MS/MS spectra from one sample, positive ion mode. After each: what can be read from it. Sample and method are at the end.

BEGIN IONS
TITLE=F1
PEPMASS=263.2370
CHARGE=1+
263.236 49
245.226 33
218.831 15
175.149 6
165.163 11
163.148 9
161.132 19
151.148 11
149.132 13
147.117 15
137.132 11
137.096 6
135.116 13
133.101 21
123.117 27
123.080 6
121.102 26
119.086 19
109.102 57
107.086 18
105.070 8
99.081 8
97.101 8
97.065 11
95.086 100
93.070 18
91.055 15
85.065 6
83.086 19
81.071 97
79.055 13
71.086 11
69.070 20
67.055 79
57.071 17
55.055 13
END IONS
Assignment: The ion is C18H31O+. Observed at 593 s.
Assigned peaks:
- 55.055: C4H7+
- 57.071: C4H9+
- 67.055: C5H7+ (C13H24O lost)
- 69.070: C5H9+ (C13H22O lost)
- 71.086: C5H11+ (C13H20O lost)
- 79.055: C6H7+ (C12H24O lost)
- 81.071: C6H9+ (C12H22O lost)
- 83.086: C6H11+ (C12H20O lost)
- 85.065: C5H9O+ (C13H22 lost)
- 91.055: C7H7+ (C11H24O lost)
- 93.070: C7H9+ (C11H22O lost)
- 95.086: C7H11+ (C11H20O lost)
- 97.065: C6H9O+ (C12H22 lost)
- 97.101: C7H13+ (C11H18O lost)
- 99.081: C6H11O+ (C12H20 lost)
- 105.070: C8H9+ (C10H22O lost)
- 107.086: C8H11+ (C10H20O lost)
- 109.102: C8H13+ (C10H18O lost)
- 119.086: C9H11+ (C9H20O lost)
- 121.102: C9H13+ (C9H18O lost)
- 123.080: C8H11O+ (C10H20 lost)
- 123.117: C9H15+ (C9H16O lost)
- 133.101: C10H13+ (C8H18O lost)
- 135.116: C10H15+ (C8H16O lost)
- 137.096: C9H13O+ (C9H18 lost)
- 137.132: C10H17+ (C8H14O lost)
- 147.117: C11H15+ (C7H16O lost)
- 149.132: C11H17+ (C7H14O lost)
- 151.148: C11H19+ (C7H12O lost)
- 161.132: C12H17+ (C6H14O lost)
- 163.148: C12H19+ (C6H12O lost)
- 175.149: C13H19+ (C5H12O lost)
- 245.226: C18H29+ (H2O lost)
- 263.236: precursor

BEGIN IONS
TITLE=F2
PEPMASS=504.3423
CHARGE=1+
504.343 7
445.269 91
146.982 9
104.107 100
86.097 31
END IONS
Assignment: Tentatively the lipid LPC O-16:0 (C24H52NO6P, [M+Na]+). Observed at 594 s.
Assigned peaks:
- 86.097: C5H12N+
- 104.107: C5H14NO+
- 146.982: C2H5NaO4P+
- 504.343: precursor

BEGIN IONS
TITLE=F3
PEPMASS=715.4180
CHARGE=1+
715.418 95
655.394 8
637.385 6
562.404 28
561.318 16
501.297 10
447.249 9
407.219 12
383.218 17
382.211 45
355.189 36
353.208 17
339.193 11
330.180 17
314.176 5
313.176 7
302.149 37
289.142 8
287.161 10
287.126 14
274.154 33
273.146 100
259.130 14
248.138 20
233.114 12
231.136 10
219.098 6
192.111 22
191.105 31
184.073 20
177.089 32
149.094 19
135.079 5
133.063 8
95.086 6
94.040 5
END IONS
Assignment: C42H60NaO8+; most likely C42H60O8 as [M+Na]+. No structure assigned. This scan alone may not settle the call. Observed at 595 s.
Assigned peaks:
- 95.086: C7H11+
- 133.063: C7H10NaO+
- 135.079: C7H12NaO+
- 149.094: C8H14NaO+
- 177.089: C9H14NaO2+
- 184.073: C9H12O4+•
- 191.105: C10H16NaO2+
- 231.136: C13H20NaO2+
- 273.146: C15H22NaO3+
- 274.154: C15H23NaO3+•
- 287.126: C15H20NaO4+
- 289.142: C15H22NaO4+
- 330.180: C18H27NaO4+•
- 339.193: C20H28NaO3+
- 355.189: C20H28NaO4+
- 562.404: C37H54O4+•
- 715.418: precursor
Possible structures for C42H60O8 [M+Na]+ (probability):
- CC(=O)OC1CC(C)(C)C(=C=CC(C)(O)C(O)C=CC(C)=CC=CC=C(C)C=CC=C(C)C(=O)CC23OC2(C)CC(O)CC3(C)C)C(C)(O)C1 (in silico), p=0.08
- CC(=O)OC1CC(C)(C)C(=C=CC(C)=CC=CC(C)=CC=CC=C(C)C(O)C(O)C=C(C)C(=O)CC23OC2(C)CC(O)CC3(C)C)C(C)(O)C1 (in silico), p=0.04
- something else, p=0.88

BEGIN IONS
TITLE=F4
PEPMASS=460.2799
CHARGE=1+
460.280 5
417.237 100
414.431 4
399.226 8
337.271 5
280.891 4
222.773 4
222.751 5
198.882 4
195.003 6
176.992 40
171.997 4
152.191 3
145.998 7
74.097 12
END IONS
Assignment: The ion is C21H44NNaO6P+. Observed at 595 s.

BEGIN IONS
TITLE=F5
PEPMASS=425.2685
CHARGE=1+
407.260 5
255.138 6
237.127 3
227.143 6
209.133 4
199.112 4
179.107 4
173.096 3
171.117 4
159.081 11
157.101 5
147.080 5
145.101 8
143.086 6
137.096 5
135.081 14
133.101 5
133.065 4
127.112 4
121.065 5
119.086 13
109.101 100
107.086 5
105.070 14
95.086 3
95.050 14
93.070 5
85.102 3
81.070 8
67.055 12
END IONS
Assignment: Tentatively Apo-10a(2)-fucoxanthinal, CC(C=CC=O)=CC=CC=C(C)C=CC=C(C)C(=O)CC12OC1(C)CC(O)CC2(C)C or a related isomer (C27H36O4, [M+H]+). Observed at 596 s.
Assigned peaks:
- 67.055: C5H7+
- 81.070: C6H9+
- 93.070: C7H9+
- 95.050: C6H7O+
- 105.070: C8H9+
- 107.086: C8H11+
- 109.101: C8H13+
- 119.086: C9H11+
- 121.065: C8H9O+
- 133.065: C9H9O+
- 133.101: C10H13+
- 135.081: C9H11O+
- 137.096: C9H13O+
- 143.086: C11H11+
- 145.101: C11H13+
- 147.080: C10H11O+
- 157.101: C12H13+
- 159.081: C11H11O+
- 179.107: C11H15O2+
- 199.112: C14H15O+
- 209.133: C16H17+
- 255.138: C17H19O2+ (C10H18O2 lost)
- 407.260: C27H35O3+ (H2O lost)
Possible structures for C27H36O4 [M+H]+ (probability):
- Apo-10a(2)-fucoxanthinal, CC(C=CC=O)=CC=CC=C(C)C=CC=C(C)C(=O)CC12OC1(C)CC(O)CC2(C)C, p=0.40
- CC(C=CC=O)=CC=CC=C(C)C=CC=C(C)C(=O)CC(=O)C1(C)CC(O)CC1(C)C (in silico), p=0.05
- something else, p=0.55

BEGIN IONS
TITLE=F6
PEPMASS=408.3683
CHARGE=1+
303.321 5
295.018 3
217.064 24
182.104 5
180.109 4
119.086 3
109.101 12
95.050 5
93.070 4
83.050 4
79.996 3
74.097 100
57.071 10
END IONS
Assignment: By mass alone: 109.101 C8H13+, 95.050 C6H7O+, 74.097 C4H12N+. No confident formula. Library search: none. Observed at 598 s.

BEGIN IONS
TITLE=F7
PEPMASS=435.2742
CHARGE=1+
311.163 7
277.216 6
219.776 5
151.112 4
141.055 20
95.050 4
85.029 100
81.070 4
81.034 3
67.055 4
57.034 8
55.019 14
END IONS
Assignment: Tentative composition C25H39O6+. Observed at 600 s.
Assigned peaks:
- 55.019: C3H3O+
- 57.034: C3H5O+
- 85.029: C4H5O2+
- 95.050: C6H7O+
- 141.055: C7H9O3+
- 151.112: C10H15O+
- 277.216: C18H29O2+ (C7H10O4 lost)

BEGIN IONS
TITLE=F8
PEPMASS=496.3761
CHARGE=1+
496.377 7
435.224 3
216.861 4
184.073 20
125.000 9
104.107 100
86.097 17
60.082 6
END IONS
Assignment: Likely the lipid LPC O-17:0 (C25H54NO6P, [M+H]+). Observed at 605 s.
Assigned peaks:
- 60.082: C3H10N+
- 86.097: C5H12N+
- 104.107: C5H14NO+
- 125.000: C2H6O4P+
- 184.073: C5H15NO4P+
- 496.377: precursor

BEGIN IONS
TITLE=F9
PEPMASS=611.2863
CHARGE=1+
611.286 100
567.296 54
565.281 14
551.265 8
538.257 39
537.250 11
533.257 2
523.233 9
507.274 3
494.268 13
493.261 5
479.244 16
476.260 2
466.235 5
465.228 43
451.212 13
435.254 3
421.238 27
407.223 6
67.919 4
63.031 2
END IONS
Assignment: C35H39N4O6+; most likely C35H38N4O6 as [M+H]+. No structure assigned. Observed at 605 s.
Assigned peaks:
- 407.223: C26H31O4+
- 421.238: C27H33O4+ (C8H6N4O2 lost)
- 435.254: C28H35O4+ (C7H4N4O2 lost)
- 451.212: C27H31O6+ (C8H8N4 lost)
- 465.228: C28H33O6+ (C7H6N4 lost)
- 466.235: C26H32N3O5+ (C9H7NO lost)
- 479.244: C29H35O6+ (C6H4N4 lost)
- 537.250: C32H33N4O4+ (C3H6O2 lost)
- 551.265: C33H35N4O4+ (C2H4O2 lost)
- 611.286: precursor
Possible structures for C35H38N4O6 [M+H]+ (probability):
- CCC1=C(C)C2=NC1=CC1=NC(=C(CC(=O)OC)C3=NC(=CC4=NC(=C2)C(CC)=C4C)C(C)C3CCC(=O)O)C(C(=O)O)=C1C (in silico), p=0.06
- CCC1c2cc3[nH]c4c(c3C)C(=O)C(C(=O)O)c4c3nc(cc4[nH]c(cc(n2)C1C)c(C(C)=O)c4C)C(C)C3CCC(=O)OC, p=0.06
- something else, p=0.88

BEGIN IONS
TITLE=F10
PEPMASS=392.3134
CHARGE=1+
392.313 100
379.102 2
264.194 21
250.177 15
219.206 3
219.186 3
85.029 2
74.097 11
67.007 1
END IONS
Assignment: By mass alone: 85.029 C4H5O2+, 74.097 C4H12N+. No confident formula. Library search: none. Observed at 607 s.

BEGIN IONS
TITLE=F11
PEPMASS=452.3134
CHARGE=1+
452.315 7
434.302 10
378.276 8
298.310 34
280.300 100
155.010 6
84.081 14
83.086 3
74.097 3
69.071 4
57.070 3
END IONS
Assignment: The ion is C22H47NO6P+. Observed at 609 s.

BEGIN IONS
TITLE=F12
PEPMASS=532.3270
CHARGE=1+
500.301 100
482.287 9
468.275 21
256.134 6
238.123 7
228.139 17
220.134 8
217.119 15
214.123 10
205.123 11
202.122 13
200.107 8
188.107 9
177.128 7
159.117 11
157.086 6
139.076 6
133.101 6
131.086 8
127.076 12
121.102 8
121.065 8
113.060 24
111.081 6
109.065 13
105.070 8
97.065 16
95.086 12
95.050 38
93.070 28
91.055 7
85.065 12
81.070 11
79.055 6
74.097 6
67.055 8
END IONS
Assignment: Tentative composition C30H46NO7+. Observed at 610 s.
Assigned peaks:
- 67.055: C5H7+
- 74.097: C4H12N+
- 79.055: C6H7+
- 81.070: C6H9+
- 85.065: C5H9O+
- 91.055: C7H7+
- 93.070: C7H9+
- 95.050: C6H7O+
- 95.086: C7H11+
- 97.065: C6H9O+
- 105.070: C8H9+
- 109.065: C7H9O+
- 111.081: C7H11O+
- 113.060: C6H9O2+
- 121.065: C8H9O+
- 121.102: C9H13+
- 127.076: C7H11O2+
- 131.086: C10H11+
- 133.101: C10H13+
- 139.076: C8H11O2+
- 157.086: C8H13O3+
- 159.117: C12H15+
- 177.128: C12H17O+
- 188.107: C12H14NO+
- 200.107: C13H14NO+
- 205.123: C13H17O2+
- 214.123: C14H16NO+
- 220.134: C13H18NO2+
- 228.139: C15H18NO+
- 238.123: C16H16NO+
- 256.134: C16H18NO2+
- 468.275: C28H38NO5+ (C2H8O2 lost)
- 500.301: C29H42NO6+ (CH4O lost)
Possible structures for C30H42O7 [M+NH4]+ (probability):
- Cucurbitacin I, CC(C)(O)C=CC(=O)C(C)(O)C1C(O)CC2(C)C3CC=C4C(C=C(O)C(=O)C4(C)C)C3(C)C(=O)CC12C, p=0.30
- Laulimalide, C=C1CC(C)CC2CC=CC(CC=CC(=O)OC(C(O)C=CC3CC(C)=CCO3)CC3OC3C(O)C1)O2, p=0.09
- C=C1CCCC2CC=CC(CC=CC(=O)OC(C(C=CC3CC(C)=CCO3)OC)CC3OC3C(O)C1)O2, p=0.03
- something else, p=0.58

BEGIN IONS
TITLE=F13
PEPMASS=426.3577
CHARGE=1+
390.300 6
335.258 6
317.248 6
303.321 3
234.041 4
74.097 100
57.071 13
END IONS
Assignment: Tentative composition C25H48NO4+. Observed at 612 s.
Assigned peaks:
- 57.071: C4H9+
- 74.097: C4H12N+

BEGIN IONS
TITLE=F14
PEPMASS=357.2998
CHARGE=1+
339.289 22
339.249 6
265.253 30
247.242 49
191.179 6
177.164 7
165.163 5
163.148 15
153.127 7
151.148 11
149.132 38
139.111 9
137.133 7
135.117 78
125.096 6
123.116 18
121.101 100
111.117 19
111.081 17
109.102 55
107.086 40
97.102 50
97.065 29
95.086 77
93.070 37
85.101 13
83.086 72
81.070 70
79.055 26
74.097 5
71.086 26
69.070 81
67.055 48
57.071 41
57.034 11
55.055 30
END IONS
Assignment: Tentatively the lipid MG 18:1 (C21H40O4, [M+H]+). Observed at 613 s.
Assigned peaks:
- 55.055: C4H7+
- 57.034: C3H5O+
- 57.071: C4H9+
- 67.055: C5H7+
- 69.070: C5H9+
- 71.086: C5H11+
- 79.055: C6H7+
- 81.070: C6H9+
- 83.086: C6H11+
- 85.101: C6H13+
- 93.070: C7H9+
- 95.086: C7H11+
- 97.065: C6H9O+
- 97.102: C7H13+
- 107.086: C8H11+
- 109.102: C8H13+
- 111.081: C7H11O+
- 111.117: C8H15+
- 121.101: C9H13+
- 123.116: C9H15+
- 125.096: C8H13O+
- 135.117: C10H15+
- 137.133: C10H17+
- 139.111: C9H15O+
- 149.132: C11H17+
- 151.148: C11H19+
- 153.127: C10H17O+
- 163.148: C12H19+ (C9H22O4 lost)
- 165.163: C12H21+ (C9H20O4 lost)
- 177.164: C13H21+ (C8H20O4 lost)
- 191.179: C14H23+ (C7H18O4 lost)
- 247.242: C18H31+ (C3H10O4 lost)
- 265.253: C18H33O+ (C3H8O3 lost)

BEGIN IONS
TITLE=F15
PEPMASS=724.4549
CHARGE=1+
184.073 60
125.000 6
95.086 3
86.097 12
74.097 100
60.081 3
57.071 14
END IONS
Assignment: By mass alone: 86.097 C5H12N+, 74.097 C4H12N+. No confident formula. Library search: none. Observed at 616 s.

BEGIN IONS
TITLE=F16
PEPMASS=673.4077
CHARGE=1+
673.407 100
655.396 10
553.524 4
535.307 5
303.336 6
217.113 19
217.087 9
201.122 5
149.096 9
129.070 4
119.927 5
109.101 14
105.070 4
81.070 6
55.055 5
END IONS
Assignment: By mass alone: 129.070 C10H9+, 109.101 C8H13+, 105.070 C8H9+, 81.070 C6H9+, 55.055 C4H7+. No confident formula. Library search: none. Observed at 617 s.

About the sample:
Source given for the study: environmental samples
Mass spectrometer: Q Exactive HF
Preparation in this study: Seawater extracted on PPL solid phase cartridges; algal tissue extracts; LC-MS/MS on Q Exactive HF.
Run details: setting: kelp forest site 1; material: algal tissue extract
Project: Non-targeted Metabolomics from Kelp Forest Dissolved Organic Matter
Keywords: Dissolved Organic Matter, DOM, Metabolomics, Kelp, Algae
